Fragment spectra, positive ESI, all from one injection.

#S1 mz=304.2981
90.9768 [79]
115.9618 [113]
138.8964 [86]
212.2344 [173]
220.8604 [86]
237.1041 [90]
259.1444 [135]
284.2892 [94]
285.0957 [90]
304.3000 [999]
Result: Best ion formula, uncertain: C21H38N+. A better scan would help confirm this. tR 13.4 min.

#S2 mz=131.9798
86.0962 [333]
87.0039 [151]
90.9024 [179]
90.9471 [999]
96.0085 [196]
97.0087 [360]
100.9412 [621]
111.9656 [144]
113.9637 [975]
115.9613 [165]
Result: Likely inorganic or metal-containing ion. tR 15.0 min.

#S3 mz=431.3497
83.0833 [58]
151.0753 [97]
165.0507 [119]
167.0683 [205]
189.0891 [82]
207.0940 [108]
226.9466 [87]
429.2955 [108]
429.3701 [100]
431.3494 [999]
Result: Best ion formula, uncertain: C28H47O3+. A better scan would help confirm this. tR 12.9 min.

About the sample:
Instrument: maXis
Run type: blank
Title: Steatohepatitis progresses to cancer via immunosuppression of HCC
